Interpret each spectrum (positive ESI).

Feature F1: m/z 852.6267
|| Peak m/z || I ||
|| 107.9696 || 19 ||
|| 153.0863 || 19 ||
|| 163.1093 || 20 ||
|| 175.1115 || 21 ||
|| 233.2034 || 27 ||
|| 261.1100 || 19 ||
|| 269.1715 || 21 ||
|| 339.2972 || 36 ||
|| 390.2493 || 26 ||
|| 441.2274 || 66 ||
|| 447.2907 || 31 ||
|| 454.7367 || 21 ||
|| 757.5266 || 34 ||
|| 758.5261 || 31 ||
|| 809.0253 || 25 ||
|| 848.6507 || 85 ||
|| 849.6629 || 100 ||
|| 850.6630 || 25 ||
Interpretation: Tentative composition C50H87NNaO8+. Another ion of the same compound would help confirm this. RT = 7.7 min

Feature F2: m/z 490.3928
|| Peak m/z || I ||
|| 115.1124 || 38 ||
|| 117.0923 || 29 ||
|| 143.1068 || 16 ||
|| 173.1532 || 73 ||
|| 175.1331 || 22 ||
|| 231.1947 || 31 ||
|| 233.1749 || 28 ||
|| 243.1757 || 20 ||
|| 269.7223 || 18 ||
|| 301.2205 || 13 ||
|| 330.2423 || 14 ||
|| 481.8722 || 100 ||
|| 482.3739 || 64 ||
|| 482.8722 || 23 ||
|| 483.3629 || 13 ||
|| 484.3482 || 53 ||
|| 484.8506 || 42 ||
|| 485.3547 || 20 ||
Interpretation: Tentative composition C30H52NO4+. A better scan would help confirm this. RT = 8.0 min

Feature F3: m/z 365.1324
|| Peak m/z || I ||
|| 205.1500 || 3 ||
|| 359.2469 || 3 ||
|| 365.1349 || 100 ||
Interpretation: Tentative composition C20H22NaO5+. Another ion of the same compound would help confirm this. RT = 8.5 min

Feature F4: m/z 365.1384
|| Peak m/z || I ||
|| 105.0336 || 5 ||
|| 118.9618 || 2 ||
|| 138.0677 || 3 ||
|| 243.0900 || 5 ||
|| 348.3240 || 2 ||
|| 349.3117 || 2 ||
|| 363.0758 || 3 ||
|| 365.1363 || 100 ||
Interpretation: Tentative composition C20H22NaO5+. A better scan would help confirm this. RT = 9.1 min

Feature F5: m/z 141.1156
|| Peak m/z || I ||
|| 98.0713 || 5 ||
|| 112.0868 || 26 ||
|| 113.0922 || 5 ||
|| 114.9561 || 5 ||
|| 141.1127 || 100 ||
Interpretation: [M+H]+ of C6H12N4; best candidate, uncertain: Methenamine, C1N2CN3CN1CN(C2)C3. Estimated probability 0.61. RT = 9.6 min.
Possible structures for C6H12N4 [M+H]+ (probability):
Methenamine, C1N2CN3CN1CN(C2)C3 0.61
1,3,5-triazatricyclo[3.3.1.03,7]nonan-7-amine, NC12CN3CN(CN1C3)C2 0.07
1,3,5,7-tetrazatricyclo[5.1.1.13,5]decane, C1N2CN1CN1CN(C1)C2 0.04
other 0.28

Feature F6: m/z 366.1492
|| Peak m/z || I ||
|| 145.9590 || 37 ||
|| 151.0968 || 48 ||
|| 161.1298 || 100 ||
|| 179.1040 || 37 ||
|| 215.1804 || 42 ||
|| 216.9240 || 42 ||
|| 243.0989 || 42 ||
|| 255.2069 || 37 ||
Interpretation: Tentative composition C16H25NNaO7+. Another ion of the same compound would help confirm this. Estimated probability 0.62. RT = 9.7 min

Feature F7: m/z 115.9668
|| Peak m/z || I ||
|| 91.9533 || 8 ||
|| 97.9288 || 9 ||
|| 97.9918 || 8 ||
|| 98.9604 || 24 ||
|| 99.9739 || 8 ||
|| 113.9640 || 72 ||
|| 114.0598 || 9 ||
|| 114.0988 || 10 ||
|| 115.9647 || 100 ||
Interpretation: Likely inorganic or metal-containing ion. Estimated probability 0.80. RT = 9.9 min

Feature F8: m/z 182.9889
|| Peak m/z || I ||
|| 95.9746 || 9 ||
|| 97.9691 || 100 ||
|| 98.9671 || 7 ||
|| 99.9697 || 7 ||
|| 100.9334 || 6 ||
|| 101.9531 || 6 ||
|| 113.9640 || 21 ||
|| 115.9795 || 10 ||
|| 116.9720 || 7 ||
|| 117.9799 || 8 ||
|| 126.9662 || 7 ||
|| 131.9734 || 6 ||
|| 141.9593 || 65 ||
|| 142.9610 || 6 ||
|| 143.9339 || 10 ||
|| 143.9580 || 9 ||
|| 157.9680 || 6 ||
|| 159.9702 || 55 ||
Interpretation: Likely inorganic or metal-containing ion. Estimated probability 0.80. RT = 10.0 min

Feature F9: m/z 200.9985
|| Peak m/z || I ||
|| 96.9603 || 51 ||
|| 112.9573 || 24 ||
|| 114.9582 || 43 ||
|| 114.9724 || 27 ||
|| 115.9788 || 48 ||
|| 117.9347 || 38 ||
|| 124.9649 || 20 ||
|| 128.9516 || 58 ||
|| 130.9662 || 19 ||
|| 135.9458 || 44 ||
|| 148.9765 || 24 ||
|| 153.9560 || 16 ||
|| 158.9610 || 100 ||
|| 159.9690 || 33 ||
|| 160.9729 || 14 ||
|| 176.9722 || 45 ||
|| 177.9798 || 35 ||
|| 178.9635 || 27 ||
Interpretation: Likely inorganic or metal-containing ion. Estimated probability 0.80. RT = 10.0 min

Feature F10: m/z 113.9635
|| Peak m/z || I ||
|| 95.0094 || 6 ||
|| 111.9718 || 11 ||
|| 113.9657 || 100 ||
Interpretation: Likely inorganic or metal-containing ion. A better scan would help confirm this. Estimated probability 0.74. RT = 10.0 min

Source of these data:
Source: Homo sapiens
Acquired on: maXis
Study design: Skin swabs from two human subjects were collected over a grid of body sites and time points to map molecules across the skin surface. Beauty products, chemical standards, cosmetic ingredients, human cells and microbe extracts were run as references for molecular networking.
Run details: material: skin swab
Study: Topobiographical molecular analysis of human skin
